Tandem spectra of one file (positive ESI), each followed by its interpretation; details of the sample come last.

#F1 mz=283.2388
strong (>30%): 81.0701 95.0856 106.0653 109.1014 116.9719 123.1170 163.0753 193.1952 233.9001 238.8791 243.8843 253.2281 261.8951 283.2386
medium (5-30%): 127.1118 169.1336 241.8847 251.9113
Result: Best ion formula, uncertain: C16H31N2O2+. A better scan would help confirm this. Elutes at 247 s.

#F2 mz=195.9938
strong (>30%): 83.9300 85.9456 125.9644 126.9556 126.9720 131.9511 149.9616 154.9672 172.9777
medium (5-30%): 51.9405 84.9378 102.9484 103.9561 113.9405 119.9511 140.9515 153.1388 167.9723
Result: Likely inorganic or metal-containing ion. Confidence 0.80. Elutes at 248 s.

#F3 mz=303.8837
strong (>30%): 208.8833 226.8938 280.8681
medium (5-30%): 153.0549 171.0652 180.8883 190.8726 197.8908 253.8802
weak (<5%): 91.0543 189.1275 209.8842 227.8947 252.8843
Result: Likely inorganic or metal-containing ion. Confidence 0.80. Elutes at 245 s.

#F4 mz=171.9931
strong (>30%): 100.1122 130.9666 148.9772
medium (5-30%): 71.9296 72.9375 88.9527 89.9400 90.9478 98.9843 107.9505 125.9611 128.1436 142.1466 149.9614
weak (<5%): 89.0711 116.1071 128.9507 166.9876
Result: Likely inorganic or metal-containing ion. Confidence 0.80. Elutes at 242 s.

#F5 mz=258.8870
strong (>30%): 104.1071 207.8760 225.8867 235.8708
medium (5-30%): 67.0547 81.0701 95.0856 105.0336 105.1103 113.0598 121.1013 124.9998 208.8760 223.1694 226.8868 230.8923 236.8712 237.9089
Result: Probably not a sample metabolite as such: iron adduct ion, Fe2C4H5NO5+. A better scan would help confirm this. Confidence 0.75. Elutes at 244 s.

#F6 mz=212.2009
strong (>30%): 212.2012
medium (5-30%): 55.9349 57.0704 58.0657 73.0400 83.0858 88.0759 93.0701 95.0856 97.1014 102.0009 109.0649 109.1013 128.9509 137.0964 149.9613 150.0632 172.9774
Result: Best ion formula, uncertain: C13H26NO+. A better scan would help confirm this. Elutes at 244 s.

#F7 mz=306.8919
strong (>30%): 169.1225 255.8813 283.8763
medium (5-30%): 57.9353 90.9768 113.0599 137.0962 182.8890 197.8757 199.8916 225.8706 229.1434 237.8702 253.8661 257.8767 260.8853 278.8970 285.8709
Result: Likely inorganic or metal-containing ion. Confidence 0.80. Elutes at 247 s.

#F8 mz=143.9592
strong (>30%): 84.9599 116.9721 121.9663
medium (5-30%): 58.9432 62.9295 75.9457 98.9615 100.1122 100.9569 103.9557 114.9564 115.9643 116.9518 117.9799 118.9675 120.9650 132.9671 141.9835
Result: Likely inorganic or metal-containing ion. Confidence 0.80. Elutes at 243 s.

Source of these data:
Organism: Mus musculus
Instrument: Q Exactive
Study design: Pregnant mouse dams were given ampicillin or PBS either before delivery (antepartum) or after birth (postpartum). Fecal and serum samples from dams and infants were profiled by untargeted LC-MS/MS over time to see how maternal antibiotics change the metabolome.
Method: C18 positive mode DDA Q Exactive
Study: Maternal Infant Mouse Antibiotics
MassIVE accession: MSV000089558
